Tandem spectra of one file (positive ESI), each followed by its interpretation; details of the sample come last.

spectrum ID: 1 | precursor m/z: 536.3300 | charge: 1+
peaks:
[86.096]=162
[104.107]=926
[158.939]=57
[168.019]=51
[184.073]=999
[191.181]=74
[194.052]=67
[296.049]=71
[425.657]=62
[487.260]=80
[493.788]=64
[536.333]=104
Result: Small ions: 104.107 C5H14NO+, 86.096 C5H12N+. Commonly read as 104.107 (choline), though other structures fit. Elutes at 5.5 min.

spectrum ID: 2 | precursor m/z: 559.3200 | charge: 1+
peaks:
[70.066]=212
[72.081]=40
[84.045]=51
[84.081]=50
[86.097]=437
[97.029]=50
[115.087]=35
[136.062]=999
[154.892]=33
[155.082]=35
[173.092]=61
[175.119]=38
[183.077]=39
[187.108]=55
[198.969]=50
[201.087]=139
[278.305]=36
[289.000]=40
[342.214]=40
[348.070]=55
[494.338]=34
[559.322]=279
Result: Ion formula probably C23H43N8O8+. This ion alone may not settle the call. Elutes at 0.5 min.
Peaks: 559.322: C23H43N8O8+ precursor; 342.214: C15H28N5O4+; 201.087: C8H13N2O4+; 187.108: C8H15N2O3+; 173.092: C7H13N2O3+; 136.062: C5H6N5+; 97.029: C5H5O2+; 86.097: C5H12N+; 84.081: C5H10N+; 84.045: C4H6NO+; 70.066: C4H8N+

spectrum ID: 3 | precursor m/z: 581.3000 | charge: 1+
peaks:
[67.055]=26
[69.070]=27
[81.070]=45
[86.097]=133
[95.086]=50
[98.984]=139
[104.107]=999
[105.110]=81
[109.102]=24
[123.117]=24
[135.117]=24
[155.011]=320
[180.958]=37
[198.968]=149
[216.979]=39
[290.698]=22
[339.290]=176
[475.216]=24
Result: Small ions: 104.107 C5H14NO+, 95.086 C7H11+, 86.097 C5H12N+. Commonly read as 104.107 (choline), though other structures fit. Elutes at 6.2 min.

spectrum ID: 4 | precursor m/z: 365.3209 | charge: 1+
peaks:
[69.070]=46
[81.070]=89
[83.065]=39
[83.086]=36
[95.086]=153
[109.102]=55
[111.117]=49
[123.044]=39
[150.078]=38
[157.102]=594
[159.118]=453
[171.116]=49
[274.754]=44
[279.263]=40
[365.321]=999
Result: Ion formula probably C27H41+. Elutes at 7.3 min.
Peaks: 365.321: C27H41+ precursor; 171.116: C13H15+; 159.118: C12H15+; 157.102: C12H13+; 111.117: C8H15+; 109.102: C8H13+; 95.086: C7H11+; 83.086: C6H11+; 81.070: C6H9+; 69.070: C5H9+

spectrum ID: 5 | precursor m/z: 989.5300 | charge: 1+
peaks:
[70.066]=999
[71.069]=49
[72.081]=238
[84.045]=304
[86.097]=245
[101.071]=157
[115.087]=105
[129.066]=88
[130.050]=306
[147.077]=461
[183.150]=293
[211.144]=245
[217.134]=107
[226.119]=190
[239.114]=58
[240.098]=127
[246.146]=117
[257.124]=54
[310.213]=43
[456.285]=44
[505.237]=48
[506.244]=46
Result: Ion formula probably C54H74N6NaO10+. This ion alone may not settle the call. Elutes at 3.2 min.
Peaks: 246.146: C10H20N3O4+; 240.098: C10H14N3O4+; 239.114: C10H15N4O3+; 226.119: C10H16N3O3+; 217.134: C13H17N2O+; 211.144: C11H19N2O2+; 183.150: C10H19N2O+; 147.077: C5H11N2O3+; 130.050: C5H8NO3+; 129.066: C5H9N2O2+; 115.087: C5H11N2O+; 101.071: C4H9N2O+; 86.097: C5H12N+; 84.045: C4H6NO+; 72.081: C4H10N+; 70.066: C4H8N+

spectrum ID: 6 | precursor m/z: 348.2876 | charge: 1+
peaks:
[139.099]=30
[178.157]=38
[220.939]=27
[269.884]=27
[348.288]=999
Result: Ion formula probably C20H39NNaO2+. Elutes at 7.3 min.
Peaks: 348.288: C20H39NNaO2+ precursor; 178.157: C10H21NNa+

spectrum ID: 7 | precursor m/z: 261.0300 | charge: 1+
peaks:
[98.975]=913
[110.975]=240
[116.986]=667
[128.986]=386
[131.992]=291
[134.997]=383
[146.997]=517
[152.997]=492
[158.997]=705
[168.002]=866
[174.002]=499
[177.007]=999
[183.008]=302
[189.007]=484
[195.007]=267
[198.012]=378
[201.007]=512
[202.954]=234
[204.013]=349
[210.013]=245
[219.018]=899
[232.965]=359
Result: Unassigned. Elutes at 0.2 min.

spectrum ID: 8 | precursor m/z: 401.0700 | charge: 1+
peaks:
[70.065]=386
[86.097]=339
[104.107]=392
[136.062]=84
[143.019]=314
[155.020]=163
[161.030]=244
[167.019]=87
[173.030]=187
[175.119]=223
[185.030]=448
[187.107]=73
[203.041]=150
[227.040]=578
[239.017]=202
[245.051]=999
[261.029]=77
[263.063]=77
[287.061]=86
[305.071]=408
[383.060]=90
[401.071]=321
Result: Candidate ion formulas, none certain: C10H18N4O11P+, score 0.55. Top candidate: [M+H]+ of C10H17N4O11P. If C10H18N4O11P+: fragment formulas: 383.060 C10H16N4O10P+, 263.063 C7H11N4O7+, 187.107 C8H15N2O3+, 185.030 C4H9O8+, 175.119 C6H15N4O2+, 167.019 C4H7O7+, 104.107 C5H14NO+, 86.097 C5H12N+, 70.065 C4H8N+. Mass differences fit C6H10O5 to 239.017. Elutes at 0.4 min.

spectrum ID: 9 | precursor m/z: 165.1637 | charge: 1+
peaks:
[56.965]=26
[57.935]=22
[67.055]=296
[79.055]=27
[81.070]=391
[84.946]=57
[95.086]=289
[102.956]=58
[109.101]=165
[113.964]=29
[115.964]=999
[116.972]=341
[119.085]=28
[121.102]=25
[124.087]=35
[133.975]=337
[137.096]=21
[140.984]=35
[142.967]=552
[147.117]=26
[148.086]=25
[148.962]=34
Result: Ion formula C12H21+; adduct and structure open. Much of the strong signal is not assigned to this ion. Elutes at 7.3 min.

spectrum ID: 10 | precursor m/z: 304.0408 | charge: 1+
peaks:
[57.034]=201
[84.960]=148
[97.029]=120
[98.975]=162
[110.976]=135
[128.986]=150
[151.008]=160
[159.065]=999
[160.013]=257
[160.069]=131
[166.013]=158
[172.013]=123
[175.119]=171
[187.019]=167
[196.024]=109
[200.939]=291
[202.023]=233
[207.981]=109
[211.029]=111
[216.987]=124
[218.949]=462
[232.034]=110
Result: Small ions: 97.029 C5H5O2+, 57.034 C3H5O+. Elutes at 0.2 min.

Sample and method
Organism: Mus musculus
Acquired on: Q Exactive
Material: stomach
Extract: methanol-water (1:1)
Method: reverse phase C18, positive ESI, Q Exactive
Title: ABX 3D Mouse Plates 1-16
